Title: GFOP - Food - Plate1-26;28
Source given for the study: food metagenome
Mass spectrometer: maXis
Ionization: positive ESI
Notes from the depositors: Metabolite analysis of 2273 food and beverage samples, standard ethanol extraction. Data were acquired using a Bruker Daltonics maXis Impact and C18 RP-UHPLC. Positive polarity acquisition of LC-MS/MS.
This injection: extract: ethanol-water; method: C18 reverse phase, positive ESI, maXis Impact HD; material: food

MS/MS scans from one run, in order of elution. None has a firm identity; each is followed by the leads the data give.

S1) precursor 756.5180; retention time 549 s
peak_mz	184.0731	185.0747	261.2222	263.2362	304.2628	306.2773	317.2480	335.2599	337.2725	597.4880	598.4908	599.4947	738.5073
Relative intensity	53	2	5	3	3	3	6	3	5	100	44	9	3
Tentatively the lipid PE 36:4;O (C41H74NO9P, [M+H]+).

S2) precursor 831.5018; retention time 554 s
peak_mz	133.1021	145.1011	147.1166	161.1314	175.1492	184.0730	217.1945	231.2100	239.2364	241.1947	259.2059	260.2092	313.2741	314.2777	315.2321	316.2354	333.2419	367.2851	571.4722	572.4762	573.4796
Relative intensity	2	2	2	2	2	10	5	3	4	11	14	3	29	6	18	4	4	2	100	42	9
Tentatively the lipid PI 34:4 (C43H75O13P, [M+H]+).

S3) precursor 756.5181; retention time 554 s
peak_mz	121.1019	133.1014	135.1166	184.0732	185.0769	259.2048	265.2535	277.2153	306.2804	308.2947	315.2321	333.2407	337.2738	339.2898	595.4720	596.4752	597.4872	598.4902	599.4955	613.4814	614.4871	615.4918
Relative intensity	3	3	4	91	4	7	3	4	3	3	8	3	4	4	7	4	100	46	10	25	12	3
Assigned ions: 315.2321 C21H31O2+, 184.0732 C5H15NO4P+. Tentative composition C41H75NO9P+.

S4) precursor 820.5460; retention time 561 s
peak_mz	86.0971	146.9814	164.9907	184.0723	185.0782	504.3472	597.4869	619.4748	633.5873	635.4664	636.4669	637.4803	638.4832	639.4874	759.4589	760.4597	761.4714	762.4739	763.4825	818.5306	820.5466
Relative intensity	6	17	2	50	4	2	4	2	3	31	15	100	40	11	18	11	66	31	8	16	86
Likely the lipid PC 36:4;O (C44H80NO9P, [M+Na]+).

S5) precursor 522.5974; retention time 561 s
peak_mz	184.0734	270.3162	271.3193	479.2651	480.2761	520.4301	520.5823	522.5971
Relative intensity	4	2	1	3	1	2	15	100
Ion formula C36H76N+; adduct and structure open.

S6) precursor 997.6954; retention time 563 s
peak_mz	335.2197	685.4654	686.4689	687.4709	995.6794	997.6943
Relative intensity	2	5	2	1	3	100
Tentative composition C57H98NaO12+.

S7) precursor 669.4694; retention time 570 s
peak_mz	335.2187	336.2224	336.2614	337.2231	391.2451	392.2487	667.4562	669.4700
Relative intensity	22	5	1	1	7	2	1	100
Tentative composition C39H66NaO7+.

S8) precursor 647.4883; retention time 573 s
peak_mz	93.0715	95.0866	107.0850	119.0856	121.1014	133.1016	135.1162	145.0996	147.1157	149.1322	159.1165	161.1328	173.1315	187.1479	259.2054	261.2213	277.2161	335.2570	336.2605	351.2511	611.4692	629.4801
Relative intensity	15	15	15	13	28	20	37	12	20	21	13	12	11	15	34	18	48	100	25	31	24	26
Tentative composition C39H67O7+.

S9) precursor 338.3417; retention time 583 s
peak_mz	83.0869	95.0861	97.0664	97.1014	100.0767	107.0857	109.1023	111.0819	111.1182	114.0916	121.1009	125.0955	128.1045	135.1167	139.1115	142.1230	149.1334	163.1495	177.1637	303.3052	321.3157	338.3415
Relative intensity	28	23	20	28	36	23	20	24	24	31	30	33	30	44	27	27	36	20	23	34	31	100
Likely formula C22H43NO ([M+H]+, ion C22H44NO+).

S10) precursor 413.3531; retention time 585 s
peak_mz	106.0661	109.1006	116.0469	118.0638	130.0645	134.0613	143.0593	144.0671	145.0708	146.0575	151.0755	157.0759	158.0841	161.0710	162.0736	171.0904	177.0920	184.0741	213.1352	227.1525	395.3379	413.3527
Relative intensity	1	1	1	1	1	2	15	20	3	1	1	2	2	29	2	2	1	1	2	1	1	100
Tentative composition C27H45N2O+. A better scan would help confirm this.

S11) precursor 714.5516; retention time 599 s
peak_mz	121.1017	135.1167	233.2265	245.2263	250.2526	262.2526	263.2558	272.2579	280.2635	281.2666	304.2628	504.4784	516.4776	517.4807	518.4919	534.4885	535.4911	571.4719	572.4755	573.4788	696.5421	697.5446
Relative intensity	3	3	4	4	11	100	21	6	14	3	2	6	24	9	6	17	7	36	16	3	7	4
Fragment formulas: 571.4719 C37H63O4+, 534.4885 C34H64NO3+, 516.4776 C34H62NO2+, 280.2635 C18H34NO+, 262.2526 C18H32N+, 250.2526 C17H32N+. Tentatively the lipid HexCer 34:2;O3 (C40H75NO9, [M+H]+).

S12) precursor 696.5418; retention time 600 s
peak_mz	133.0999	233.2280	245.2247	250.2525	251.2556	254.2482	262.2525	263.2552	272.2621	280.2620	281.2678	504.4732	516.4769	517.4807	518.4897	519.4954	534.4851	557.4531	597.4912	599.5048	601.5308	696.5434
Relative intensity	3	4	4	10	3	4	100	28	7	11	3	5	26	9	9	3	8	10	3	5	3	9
Tentatively the lipid HexCer 34:3;O2 (C40H73NO8, [M+H]+). A better scan would help confirm this.

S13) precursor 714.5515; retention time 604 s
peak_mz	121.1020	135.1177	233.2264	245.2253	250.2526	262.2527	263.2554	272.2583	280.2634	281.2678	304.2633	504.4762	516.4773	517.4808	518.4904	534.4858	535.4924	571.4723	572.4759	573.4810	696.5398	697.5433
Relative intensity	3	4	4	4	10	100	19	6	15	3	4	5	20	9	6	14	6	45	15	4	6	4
Fragment formulas: 696.5398 C40H74NO8+, 571.4723 C37H63O4+, 516.4773 C34H62NO2+, 280.2634 C18H34NO+, 262.2527 C18H32N+, 250.2526 C17H32N+. Tentatively the lipid HexCer 34:2;O3 (C40H75NO9, [M+H]+).

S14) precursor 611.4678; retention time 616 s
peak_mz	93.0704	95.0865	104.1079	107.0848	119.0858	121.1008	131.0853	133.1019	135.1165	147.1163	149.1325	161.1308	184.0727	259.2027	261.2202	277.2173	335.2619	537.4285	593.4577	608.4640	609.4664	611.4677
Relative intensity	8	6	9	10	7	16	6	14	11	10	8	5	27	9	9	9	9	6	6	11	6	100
Neutral losses: H2O to 593.4577. By mass alone: 149.1325 C11H17+, 147.1163 C11H15+, 135.1165 C10H15+, 133.1019 C10H13+, 121.1008 C9H13+, 119.0858 C9H11+, 104.1079 C5H14NO+, 93.0704 C7H9+. Possible markers: 104.1079 (choline).

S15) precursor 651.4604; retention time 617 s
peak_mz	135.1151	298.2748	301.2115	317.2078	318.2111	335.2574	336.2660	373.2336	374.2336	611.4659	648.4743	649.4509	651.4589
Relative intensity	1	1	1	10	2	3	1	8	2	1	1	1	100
Likely formula C39H64O6 ([M+Na]+, ion C39H64NaO6+).

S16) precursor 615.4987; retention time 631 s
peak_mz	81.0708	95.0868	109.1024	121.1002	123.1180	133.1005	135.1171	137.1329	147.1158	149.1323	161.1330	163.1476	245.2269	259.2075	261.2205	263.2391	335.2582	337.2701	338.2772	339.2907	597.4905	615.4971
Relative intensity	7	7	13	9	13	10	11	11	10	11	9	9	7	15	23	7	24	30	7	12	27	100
Fragment formulas: 597.4905 C39H65O4+, 335.2582 C21H35O3+. Ion formula C39H67O5+; adduct and structure open. Likely class: Glycerolipids.

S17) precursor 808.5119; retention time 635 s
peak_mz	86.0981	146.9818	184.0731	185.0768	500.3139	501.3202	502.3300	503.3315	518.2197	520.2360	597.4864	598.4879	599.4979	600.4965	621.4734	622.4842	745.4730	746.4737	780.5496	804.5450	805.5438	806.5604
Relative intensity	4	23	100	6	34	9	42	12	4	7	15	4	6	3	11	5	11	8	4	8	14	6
Tentatively the lipid PC 36:7;O2 (C44H74NO10P, [M+H]+).

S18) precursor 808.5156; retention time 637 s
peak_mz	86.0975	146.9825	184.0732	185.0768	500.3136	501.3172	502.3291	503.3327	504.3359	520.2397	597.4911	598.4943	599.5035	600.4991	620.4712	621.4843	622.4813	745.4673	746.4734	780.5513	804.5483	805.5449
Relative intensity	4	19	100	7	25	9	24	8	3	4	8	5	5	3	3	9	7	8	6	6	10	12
Fragment formulas: 746.4734 C42H69NO8P+, 621.4843 C34H70O7P+, 598.4943 C35H69NO4P+, 502.3291 C26H49NO6P+, 500.3136 C26H47NO6P+, 184.0732 C5H15NO4P+. Tentatively the lipid PC 36:7;O2 (C44H74NO10P, [M+H]+).

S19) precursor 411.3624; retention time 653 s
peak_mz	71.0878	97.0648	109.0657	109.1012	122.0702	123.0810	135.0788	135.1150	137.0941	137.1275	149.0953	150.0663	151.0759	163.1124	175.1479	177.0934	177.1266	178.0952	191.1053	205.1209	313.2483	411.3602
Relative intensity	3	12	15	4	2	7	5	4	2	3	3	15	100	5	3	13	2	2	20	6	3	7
Tentative composition C29H47O+. Another ion of the same compound would help confirm this. Some main peaks are unassigned, so the spectrum may be mixed.

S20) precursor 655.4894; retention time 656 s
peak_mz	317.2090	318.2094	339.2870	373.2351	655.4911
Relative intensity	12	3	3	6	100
Tentative composition C39H68NaO6+.

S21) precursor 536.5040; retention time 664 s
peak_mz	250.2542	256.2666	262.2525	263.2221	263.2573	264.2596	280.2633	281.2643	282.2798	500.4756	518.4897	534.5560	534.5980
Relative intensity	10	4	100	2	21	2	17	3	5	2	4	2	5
Tentatively the lipid Cer 34:2;O2 (C34H65NO3, [M+H]+).

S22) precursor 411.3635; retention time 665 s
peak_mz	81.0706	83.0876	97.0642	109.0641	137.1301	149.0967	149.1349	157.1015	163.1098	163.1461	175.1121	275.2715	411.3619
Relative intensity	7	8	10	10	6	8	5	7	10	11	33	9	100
Ion formula C29H47O+; adduct and structure open. Likely class: Steroids and steroid derivatives. A better scan would help confirm this.
Ranked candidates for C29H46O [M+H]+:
  32% Stigmasta-4,6-dien-3-one, CCC(CCC(C)C1CCC2C3C=CC4=CC(=O)CCC4(C)C3CCC12C)C(C)C
  5% Stigmasta-3,5-dien-7-one, CCC(CCC(C)C1CCC2C3C(=O)C=C4C=CCCC4(C)C3CCC12C)C(C)C
  63% other
